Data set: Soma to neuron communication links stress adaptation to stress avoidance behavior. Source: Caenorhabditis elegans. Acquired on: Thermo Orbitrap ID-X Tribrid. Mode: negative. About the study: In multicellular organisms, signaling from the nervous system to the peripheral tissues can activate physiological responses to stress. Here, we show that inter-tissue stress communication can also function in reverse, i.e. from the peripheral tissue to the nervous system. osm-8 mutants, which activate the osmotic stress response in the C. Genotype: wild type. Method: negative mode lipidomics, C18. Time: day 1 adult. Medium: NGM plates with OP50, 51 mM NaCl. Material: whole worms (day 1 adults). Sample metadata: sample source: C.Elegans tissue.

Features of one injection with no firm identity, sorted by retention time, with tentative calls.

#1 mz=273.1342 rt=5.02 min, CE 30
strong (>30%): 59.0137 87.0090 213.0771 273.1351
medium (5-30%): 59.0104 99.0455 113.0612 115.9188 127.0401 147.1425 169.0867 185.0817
Best ion formula, uncertain: C13H21O6-. The spectrum may be mixed.
Peaks:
  273.1351 precursor
  213.0771 C10H13O5-
  185.0817 C9H13O4-
  169.0867 C9H13O3-
  127.0401 C6H7O3-
  113.0612 C6H9O2-
  99.0455 C5H7O2-
  87.0090 C3H3O3-
  59.0137 C2H3O2-
Ranked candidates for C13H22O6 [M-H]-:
  CC(C)OC(O)C1OC2(CCCCC2)OC1C(=O)O (0.16)
  CCCOC(O)C1OC2(CCCCC2)OC1C(=O)O (0.05)
  2,2-dibutyl-1,3-dioxolane-4,5-dicarboxylic acid, CCCCC1(CCCC)OC(C(=O)O)C(C(=O)O)O1 (0.03)
  something else (0.76)

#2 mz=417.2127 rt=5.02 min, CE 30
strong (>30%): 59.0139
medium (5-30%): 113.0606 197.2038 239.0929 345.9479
Best ion formula, uncertain: C20H33O9-. The spectrum may be mixed.
Peaks:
  239.0929 C12H15O5-
  113.0606 C6H9O2-
  59.0139 C2H3O2-

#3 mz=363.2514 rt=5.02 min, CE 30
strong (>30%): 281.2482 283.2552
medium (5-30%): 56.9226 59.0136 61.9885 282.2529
Best ion formula, uncertain: C20H36NaO4-. Another ion of the same compound would help confirm this. Some main peaks are unassigned, so the spectrum may be mixed.

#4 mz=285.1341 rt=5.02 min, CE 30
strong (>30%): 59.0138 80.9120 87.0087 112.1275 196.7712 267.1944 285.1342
Ion formula C14H21O6-; adduct and structure open. A better scan would help confirm this. The spectrum may be mixed.

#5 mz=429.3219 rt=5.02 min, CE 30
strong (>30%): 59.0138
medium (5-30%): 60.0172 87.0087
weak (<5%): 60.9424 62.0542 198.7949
Best ion formula, uncertain: C24H45O6-.
Peaks:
  87.0087 C3H3O3-
  59.0138 C2H3O2-

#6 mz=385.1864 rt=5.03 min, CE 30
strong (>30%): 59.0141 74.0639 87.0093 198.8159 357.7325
Best ion formula, uncertain: C19H29O8-. The spectrum may be mixed.
Peaks:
  87.0093 C3H3O3-
  59.0141 C2H3O2-

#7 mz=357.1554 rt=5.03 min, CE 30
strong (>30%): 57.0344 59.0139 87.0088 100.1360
Best ion formula, uncertain: C17H25O8-. The spectrum may be mixed.
Peaks:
  87.0088 C3H3O3-
  59.0139 C2H3O2-
  57.0344 C3H5O-

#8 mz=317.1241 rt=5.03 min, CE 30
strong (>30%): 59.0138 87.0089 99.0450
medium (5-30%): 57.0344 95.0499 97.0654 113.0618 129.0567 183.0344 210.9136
Best ion formula, uncertain: C14H21O8-. The spectrum may be mixed.
Peaks:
  129.0567 C6H9O3-
  113.0618 C6H9O2-
  99.0450 C5H7O2-
  97.0654 C6H9O-
  95.0499 C6H7O-
  87.0089 C3H3O3-
  59.0138 C2H3O2-
  57.0344 C3H5O-

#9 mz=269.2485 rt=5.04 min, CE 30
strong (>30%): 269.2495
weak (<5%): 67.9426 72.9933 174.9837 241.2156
Best ion formula, uncertain: C17H33O2-.

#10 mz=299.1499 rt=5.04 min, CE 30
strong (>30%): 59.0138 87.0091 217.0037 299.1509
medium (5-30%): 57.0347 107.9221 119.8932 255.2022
Best ion formula, uncertain: C15H23O6-. A better scan would help confirm this. The spectrum may be mixed.

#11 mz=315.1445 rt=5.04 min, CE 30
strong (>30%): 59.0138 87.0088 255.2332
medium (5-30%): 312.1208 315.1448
Best ion formula, uncertain: C15H23O7-. A better scan would help confirm this.
Peaks:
  315.1448 precursor
  87.0088 C3H3O3-
  59.0138 C2H3O2-

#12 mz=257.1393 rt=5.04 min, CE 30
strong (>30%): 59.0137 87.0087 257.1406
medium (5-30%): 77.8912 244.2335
Best ion formula, uncertain: C13H21O5-. The spectrum may be mixed.
Peaks:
  257.1406 precursor
  87.0087 C3H3O3-
  59.0137 C2H3O2-

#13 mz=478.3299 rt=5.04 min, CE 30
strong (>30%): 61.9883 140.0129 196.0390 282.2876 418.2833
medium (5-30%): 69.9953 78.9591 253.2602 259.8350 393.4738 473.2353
Ion formula C24H49NO6P-; adduct and structure open. A better scan would help confirm this.

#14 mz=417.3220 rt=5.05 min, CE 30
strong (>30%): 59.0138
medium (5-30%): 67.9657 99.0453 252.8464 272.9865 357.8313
Best ion formula, uncertain: C23H45O6-. The spectrum may be mixed.
Peaks:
  99.0453 C5H7O2-
  59.0138 C2H3O2-

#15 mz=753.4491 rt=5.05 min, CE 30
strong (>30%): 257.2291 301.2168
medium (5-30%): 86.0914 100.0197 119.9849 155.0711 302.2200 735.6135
Tentatively CCC=CCC=CCC=CCC=CCC=CCCCC(=O)OCC(COP(=O)(O)OC)OC(=O)CCCC=CCC=CCC=CCC=CCC=CCC or a related isomer (C44H67O8P, [M-H]-). Class: Glycerophospholipids. A better scan would help confirm this.
Peaks:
  301.2168 C20H29O2-
  155.0711 C8H11O3-
Ranked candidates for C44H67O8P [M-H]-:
  CCC=CCC=CCC=CCC=CCC=CCCCC(=O)OCC(COP(=O)(O)OC)OC(=O)CCCC=CCC=CCC=CCC=CCC=CCC (0.22)
  something else (0.78)

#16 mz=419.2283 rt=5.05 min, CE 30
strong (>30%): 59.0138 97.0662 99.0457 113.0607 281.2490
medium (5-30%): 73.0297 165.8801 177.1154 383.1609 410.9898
Ion formula C20H35O9-; adduct and structure open. A better scan would help confirm this. The spectrum may be mixed.
Peaks:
  113.0607 C6H9O2-
  99.0457 C5H7O2-
  97.0662 C6H9O-
  73.0297 C3H5O2-
  59.0138 C2H3O2-
